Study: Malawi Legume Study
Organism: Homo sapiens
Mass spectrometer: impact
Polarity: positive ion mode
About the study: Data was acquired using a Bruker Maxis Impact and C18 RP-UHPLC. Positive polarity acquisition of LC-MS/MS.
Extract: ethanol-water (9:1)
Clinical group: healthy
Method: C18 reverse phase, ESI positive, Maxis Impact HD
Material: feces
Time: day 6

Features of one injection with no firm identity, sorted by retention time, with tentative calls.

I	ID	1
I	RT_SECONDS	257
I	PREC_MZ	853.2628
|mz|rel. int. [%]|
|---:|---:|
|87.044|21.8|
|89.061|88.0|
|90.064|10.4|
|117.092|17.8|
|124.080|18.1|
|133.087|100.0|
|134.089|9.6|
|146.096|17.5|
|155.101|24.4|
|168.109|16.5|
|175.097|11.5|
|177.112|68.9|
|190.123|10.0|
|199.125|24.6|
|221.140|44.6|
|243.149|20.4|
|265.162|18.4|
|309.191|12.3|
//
Fragments with one fitting formula: 89.061 C4H9O2+, 87.044 C4H7O2+. Formula: undetermined. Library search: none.

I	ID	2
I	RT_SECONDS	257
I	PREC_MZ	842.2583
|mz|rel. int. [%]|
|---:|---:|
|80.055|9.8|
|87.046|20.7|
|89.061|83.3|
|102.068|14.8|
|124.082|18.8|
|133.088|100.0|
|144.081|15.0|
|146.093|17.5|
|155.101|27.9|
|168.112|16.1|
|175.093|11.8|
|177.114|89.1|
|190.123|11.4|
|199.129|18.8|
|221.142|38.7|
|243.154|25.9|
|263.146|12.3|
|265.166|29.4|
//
Fragments with one fitting formula: 144.081 C10H10N+, 89.061 C4H9O2+. Formula: undetermined. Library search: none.

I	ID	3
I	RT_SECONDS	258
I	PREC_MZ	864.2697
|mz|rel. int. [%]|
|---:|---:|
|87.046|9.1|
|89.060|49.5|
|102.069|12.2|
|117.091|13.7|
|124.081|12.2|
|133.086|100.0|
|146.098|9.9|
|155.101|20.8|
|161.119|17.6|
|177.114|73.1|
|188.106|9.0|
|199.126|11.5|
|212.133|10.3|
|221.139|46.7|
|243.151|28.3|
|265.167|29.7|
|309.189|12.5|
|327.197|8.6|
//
Fragments with one fitting formula: 89.060 C4H9O2+, 87.046 C4H7O2+. Formula: undetermined. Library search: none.

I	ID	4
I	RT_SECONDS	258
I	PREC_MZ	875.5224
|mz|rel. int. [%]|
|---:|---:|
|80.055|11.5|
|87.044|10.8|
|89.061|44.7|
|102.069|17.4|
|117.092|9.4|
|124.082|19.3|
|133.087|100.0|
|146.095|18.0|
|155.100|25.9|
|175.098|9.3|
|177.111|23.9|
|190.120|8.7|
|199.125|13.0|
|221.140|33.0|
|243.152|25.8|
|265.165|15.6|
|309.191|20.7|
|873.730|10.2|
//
Fragments with one fitting formula: 89.061 C4H9O2+, 87.044 C4H7O2+. Formula: undetermined. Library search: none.

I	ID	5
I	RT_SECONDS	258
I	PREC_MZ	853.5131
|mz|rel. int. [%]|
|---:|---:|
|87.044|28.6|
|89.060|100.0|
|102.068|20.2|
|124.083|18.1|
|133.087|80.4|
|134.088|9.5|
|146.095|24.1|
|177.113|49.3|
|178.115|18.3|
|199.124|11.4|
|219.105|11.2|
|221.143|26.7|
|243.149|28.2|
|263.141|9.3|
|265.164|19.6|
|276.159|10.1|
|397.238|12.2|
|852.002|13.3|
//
Fragments with one fitting formula: 89.060 C4H9O2+, 87.044 C4H7O2+. Formula: undetermined. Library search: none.

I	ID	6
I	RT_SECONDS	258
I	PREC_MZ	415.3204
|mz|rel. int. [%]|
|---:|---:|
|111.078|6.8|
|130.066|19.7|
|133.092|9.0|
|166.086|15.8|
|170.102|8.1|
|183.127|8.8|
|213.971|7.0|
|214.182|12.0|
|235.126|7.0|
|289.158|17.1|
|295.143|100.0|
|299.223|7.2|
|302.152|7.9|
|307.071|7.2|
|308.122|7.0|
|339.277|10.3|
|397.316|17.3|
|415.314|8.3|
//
Ion formula probably C27H43O3+. This scan alone may not settle the call. Much of the strong signal is not assigned to this ion.

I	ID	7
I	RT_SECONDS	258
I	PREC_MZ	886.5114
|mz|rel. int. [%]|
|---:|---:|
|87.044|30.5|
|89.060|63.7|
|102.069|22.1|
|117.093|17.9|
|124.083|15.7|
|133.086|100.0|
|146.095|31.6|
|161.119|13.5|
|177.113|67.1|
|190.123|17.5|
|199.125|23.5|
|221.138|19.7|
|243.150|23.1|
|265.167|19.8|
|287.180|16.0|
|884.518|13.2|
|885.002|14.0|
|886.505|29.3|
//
Fragments with one fitting formula: 117.093 C6H13O2+, 89.060 C4H9O2+, 87.044 C4H7O2+. Formula: undetermined. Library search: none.

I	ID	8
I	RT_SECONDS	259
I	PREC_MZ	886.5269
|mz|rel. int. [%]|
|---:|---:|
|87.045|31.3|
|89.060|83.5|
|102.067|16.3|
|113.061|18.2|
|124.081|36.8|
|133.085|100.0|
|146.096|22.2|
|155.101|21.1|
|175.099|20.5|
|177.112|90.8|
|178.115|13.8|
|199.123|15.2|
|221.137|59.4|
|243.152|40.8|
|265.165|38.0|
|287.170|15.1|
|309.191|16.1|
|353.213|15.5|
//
Fragments with one fitting formula: 89.060 C4H9O2+, 87.045 C4H7O2+. Formula: undetermined. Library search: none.

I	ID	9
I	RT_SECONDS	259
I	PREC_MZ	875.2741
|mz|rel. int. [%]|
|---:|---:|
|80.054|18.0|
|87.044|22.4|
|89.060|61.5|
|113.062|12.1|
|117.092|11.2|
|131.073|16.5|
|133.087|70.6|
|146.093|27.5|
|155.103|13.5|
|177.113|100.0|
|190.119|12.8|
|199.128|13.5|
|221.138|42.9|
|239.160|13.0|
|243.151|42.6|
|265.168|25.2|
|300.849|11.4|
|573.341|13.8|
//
Fragments with one fitting formula: 89.060 C4H9O2+, 87.044 C4H7O2+. Formula: undetermined. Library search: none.

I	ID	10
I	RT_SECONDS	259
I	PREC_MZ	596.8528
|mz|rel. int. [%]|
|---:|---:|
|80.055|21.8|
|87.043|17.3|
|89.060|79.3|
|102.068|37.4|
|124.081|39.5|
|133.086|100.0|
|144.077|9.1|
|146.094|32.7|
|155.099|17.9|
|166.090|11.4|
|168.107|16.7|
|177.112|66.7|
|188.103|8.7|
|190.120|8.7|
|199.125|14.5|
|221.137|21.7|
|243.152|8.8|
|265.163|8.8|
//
Fragments with one fitting formula: 89.060 C4H9O2+, 87.043 C4H7O2+. Formula: undetermined. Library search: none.

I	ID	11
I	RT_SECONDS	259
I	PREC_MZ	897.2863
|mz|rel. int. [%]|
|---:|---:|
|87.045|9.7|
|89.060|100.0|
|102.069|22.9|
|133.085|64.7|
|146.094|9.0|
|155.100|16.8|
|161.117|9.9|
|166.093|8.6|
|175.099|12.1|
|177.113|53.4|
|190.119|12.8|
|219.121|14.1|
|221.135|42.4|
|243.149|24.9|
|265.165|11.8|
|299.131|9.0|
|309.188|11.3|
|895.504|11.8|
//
Fragments with one fitting formula: 89.060 C4H9O2+, 87.045 C4H7O2+. Formula: undetermined. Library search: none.

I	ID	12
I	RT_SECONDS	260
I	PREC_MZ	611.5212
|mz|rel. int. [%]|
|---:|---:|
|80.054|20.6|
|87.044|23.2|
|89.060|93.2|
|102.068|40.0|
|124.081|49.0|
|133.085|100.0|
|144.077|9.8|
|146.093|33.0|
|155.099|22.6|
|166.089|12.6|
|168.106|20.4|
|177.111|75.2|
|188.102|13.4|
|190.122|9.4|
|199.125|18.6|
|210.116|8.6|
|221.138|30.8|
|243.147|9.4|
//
Fragments with one fitting formula: 89.060 C4H9O2+, 87.044 C4H7O2+. Formula: undetermined. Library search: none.

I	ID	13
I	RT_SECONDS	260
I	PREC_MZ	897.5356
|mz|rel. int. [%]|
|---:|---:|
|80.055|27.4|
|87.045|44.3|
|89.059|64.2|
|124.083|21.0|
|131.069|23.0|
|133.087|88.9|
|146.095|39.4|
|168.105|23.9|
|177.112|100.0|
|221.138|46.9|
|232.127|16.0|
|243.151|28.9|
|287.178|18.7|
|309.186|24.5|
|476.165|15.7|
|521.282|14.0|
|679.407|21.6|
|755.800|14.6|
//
Fragments with one fitting formula: 89.059 C4H9O2+, 87.045 C4H7O2+. Formula: undetermined. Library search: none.

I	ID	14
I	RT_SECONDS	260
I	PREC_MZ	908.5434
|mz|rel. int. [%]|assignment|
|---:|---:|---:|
|80.055|37.8||
|87.045|17.1|C4H7O2+|
|89.059|100.0|C4H9O2+|
|117.087|17.3||
|131.071|13.6|C6H11O3+|
|133.085|78.5|C6H13O3+|
|146.094|15.7||
|155.098|27.6||
|177.114|56.9||
|178.114|23.1||
|190.117|16.0||
|199.127|22.8||
|221.138|44.6|C10H21O5+|
|234.148|24.9|C14H20NO2+|
|243.151|31.0||
|287.180|13.9|C22H23+|
|309.189|24.1|C14H29O7+|
|907.016|22.0||
//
Ion formula probably C48H78NO15+. This scan alone may not settle the call.

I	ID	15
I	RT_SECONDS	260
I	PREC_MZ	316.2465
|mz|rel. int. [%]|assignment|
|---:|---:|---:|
|85.029|68.8|C4H5O2+|
|85.100|7.1|C6H13+|
|86.939|6.8||
|95.083|9.0||
|97.049|6.8||
|149.060|38.9|C9H9O2+ loss of C8H25NO2|
|155.139|13.0||
|195.951|7.9||
|199.131|6.8||
|244.959|7.1||
|255.143|6.5||
|257.168|6.8||
|274.910|7.1||
|285.925|10.6||
|291.868|8.2||
|297.123|6.8||
|311.763|8.4||
|316.249|100.0|precursor|
//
Ion formula probably C17H34NO4+.

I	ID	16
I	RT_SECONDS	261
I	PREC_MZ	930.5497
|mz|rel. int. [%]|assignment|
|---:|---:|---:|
|80.055|32.7||
|87.044|29.6|C4H7O2+|
|89.060|95.0|C4H9O2+|
|102.067|24.5||
|124.082|21.4||
|133.086|100.0|C6H13O3+|
|134.087|23.0||
|175.094|20.8||
|177.109|80.5||
|190.119|21.1||
|199.125|39.0||
|221.136|55.0||
|243.128|21.4||
|265.163|40.6|C12H25O6+|
|309.201|22.0||
|529.312|21.1|C31H45O7+|
|928.782|23.9||
|929.022|20.8||
//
Ion formula probably C47H80NO17+. Another ion of the same compound would help confirm this.

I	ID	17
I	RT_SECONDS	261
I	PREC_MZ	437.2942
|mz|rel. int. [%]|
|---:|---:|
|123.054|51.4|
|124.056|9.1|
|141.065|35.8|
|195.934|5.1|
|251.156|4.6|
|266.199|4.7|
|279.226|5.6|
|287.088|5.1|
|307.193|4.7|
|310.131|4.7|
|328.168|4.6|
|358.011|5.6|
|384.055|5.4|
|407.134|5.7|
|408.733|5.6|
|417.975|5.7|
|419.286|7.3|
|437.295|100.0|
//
Losses from the precursor: H2O to 419.286. Formula: undetermined. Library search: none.

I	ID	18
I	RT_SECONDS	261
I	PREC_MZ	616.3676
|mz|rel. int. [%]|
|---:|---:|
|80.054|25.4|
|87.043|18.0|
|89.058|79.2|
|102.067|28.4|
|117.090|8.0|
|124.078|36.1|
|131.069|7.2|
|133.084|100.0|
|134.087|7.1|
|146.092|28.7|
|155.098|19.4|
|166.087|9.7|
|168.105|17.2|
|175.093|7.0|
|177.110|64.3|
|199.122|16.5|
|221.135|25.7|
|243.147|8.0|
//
Fragments with one fitting formula: 89.058 C4H9O2+, 87.043 C4H7O2+. Formula: undetermined. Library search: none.

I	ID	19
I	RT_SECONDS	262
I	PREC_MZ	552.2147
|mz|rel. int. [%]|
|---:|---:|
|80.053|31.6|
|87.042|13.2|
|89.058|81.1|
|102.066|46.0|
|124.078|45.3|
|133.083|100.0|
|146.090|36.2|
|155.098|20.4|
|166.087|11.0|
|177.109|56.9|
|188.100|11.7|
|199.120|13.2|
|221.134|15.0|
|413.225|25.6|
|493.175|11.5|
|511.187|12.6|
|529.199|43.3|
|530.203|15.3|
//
Ion formula probably C26H34NO12+. Another ion of the same compound would help confirm this. Much of the strong signal is not assigned to this ion.

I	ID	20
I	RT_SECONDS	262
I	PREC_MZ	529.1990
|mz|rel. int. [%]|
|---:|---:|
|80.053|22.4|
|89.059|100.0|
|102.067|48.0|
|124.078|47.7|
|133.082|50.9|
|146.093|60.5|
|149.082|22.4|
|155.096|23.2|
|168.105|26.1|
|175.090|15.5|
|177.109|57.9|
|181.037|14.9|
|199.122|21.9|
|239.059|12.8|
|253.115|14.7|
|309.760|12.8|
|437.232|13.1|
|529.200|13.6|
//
Fragments with one fitting formula: 124.078 C7H10NO+, 89.059 C4H9O2+. Formula: undetermined. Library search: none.

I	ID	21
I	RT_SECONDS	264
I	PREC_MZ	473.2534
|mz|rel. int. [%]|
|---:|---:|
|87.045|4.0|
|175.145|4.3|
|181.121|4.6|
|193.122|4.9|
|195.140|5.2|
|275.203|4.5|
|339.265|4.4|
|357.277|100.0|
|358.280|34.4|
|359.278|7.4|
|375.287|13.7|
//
The ion is C24H41O7S+. This scan alone may not settle the call. Much of the strong signal is not assigned to this ion.

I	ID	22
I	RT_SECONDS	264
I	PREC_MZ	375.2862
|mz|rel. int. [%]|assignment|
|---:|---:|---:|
|121.105|13.8||
|135.117|8.8|C10H15+|
|143.087|10.5|C11H11+|
|149.133|16.0|C11H17+|
|165.092|8.8|C10H13O2+|
|171.090|8.8||
|175.148|13.0|C13H19+|
|192.879|9.1||
|198.136|10.7||
|215.177|11.0||
|303.014|9.4||
|312.141|9.1||
|328.234|8.8||
|339.257|9.9||
|355.262|19.0||
|357.277|100.0|C24H37O2+ loss of H2O|
|358.269|13.8||
|368.069|11.8||
//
The ion is C24H39O3+. This scan alone may not settle the call.

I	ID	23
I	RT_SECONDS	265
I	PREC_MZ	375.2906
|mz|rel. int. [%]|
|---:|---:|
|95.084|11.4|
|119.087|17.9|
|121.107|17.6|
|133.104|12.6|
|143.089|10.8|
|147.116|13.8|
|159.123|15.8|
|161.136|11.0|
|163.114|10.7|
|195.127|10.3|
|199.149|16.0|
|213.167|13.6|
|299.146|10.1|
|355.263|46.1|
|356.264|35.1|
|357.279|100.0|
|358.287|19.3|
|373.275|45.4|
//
The ion is C24H39O3+.

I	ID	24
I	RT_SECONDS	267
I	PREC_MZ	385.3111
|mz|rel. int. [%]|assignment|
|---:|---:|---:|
|85.031|7.6||
|113.098|7.9||
|121.104|19.0||
|129.095|13.0||
|135.121|10.6||
|145.101|17.9|C11H13+|
|146.110|7.7||
|147.118|10.3|C11H15+|
|157.103|12.8|C12H13+|
|161.134|10.7|C12H17+|
|213.165|11.0|C16H21+ loss of C10H20O2|
|227.182|9.3||
|239.178|8.3|C18H23+ loss of C8H18O2|
|323.272|15.5|C24H35+ loss of C2H6O2|
|349.286|21.1|C26H37+ loss of 2 H2O|
|350.297|13.1||
|367.300|10.7|C26H39O+ loss of H2O|
|385.312|100.0|precursor|
//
Ion formula probably C26H41O2+.

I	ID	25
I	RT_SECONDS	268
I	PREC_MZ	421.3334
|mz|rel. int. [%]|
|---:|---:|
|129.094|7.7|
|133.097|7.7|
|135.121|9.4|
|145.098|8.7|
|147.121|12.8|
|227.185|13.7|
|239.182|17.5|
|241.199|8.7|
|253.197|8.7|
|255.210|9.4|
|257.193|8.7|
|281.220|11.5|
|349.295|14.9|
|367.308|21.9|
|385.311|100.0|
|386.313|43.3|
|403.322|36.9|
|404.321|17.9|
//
The ion is C26H45O4+.
